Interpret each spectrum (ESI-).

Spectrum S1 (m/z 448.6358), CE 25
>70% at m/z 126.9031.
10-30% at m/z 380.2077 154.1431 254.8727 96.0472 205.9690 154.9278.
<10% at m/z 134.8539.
Reads as inorganic or metal-containing ion. (p = 0.65). Observed at 16.2 min.

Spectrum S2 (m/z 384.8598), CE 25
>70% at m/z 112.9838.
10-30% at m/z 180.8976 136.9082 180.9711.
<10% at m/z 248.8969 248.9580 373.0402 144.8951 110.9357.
Reads as inorganic or metal-containing ion. (p = 0.80) The spectrum may be mixed. Observed at 16.0 min.

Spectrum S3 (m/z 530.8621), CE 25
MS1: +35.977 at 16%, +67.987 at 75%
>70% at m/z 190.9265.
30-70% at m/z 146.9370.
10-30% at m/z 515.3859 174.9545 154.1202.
Reads as inorganic or metal-containing ion. (p = 0.65). Observed at 16.0 min.

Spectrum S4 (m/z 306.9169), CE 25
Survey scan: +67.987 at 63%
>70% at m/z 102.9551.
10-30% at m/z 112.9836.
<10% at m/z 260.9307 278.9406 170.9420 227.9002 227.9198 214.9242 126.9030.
Reads as inorganic or metal-containing ion. (p = 0.80). Observed at 16.0 min.

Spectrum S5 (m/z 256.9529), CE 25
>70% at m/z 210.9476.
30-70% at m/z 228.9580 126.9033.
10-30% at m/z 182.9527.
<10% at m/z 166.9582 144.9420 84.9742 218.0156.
Reads as inorganic or metal-containing ion. (p = 0.80) The spectrum may be mixed. Observed at 16.2 min.

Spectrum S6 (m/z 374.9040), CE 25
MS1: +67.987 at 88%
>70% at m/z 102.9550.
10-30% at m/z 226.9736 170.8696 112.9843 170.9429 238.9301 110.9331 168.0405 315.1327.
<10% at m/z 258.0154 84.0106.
Reads as salt cluster ion (C5H5O10ClNa5-). (p = 0.97). Observed at 16.2 min.

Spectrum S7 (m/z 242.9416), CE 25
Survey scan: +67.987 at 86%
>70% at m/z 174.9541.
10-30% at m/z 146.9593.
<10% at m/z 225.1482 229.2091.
Reads as inorganic or metal-containing ion. This scan alone may not settle the call. (p = 0.78). Observed at 16.3 min.

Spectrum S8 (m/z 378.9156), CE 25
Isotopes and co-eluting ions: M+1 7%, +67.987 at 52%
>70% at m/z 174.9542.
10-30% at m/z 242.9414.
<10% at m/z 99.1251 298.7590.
Reads as inorganic or metal-containing ion. (p = 0.65). Observed at 16.1 min.

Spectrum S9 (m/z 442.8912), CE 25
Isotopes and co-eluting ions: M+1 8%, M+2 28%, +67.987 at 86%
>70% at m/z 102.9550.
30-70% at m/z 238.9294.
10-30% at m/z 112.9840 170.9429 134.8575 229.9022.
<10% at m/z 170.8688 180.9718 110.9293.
Reads as inorganic or metal-containing ion. (p = 0.80). Observed at 16.0 min.

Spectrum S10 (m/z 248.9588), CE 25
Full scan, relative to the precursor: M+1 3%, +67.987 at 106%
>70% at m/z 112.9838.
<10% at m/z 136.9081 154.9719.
Reads as inorganic or metal-containing ion. (p = 0.65). Observed at 16.1 min.

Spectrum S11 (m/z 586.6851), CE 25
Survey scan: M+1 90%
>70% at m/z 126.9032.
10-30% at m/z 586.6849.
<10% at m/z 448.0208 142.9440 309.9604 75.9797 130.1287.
Reads as inorganic or metal-containing ion. (p = 0.65). Observed at 16.2 min.

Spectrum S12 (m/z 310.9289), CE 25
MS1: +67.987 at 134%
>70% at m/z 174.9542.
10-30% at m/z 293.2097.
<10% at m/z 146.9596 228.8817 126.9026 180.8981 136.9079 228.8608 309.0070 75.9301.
Reads as inorganic or metal-containing ion. (p = 0.80). Observed at 16.0 min.

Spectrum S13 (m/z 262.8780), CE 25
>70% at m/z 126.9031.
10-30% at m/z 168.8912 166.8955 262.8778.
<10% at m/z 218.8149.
Reads as inorganic or metal-containing ion. (p = 0.80). Observed at 16.1 min.

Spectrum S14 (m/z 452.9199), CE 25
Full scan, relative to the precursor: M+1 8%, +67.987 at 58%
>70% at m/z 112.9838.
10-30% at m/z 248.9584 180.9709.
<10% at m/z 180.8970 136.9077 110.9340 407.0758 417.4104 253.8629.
Reads as inorganic or metal-containing ion. (p = 0.80). Observed at 16.1 min.

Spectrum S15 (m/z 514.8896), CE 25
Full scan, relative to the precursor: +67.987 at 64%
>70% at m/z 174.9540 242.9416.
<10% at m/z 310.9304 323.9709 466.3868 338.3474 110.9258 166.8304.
Reads as inorganic or metal-containing ion. (p = 0.80). Observed at 16.0 min.

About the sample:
Sample origin: Mus musculus
Instrument: Thermo Q Exactive Plus Orbitrap
Method: negative mode, reversed phase C18
Material: liver
Treatment: high-fat diet
Genotype: LBP overexpression knock-in (LBP KI/KI)
Time: 16 weeks
Sample: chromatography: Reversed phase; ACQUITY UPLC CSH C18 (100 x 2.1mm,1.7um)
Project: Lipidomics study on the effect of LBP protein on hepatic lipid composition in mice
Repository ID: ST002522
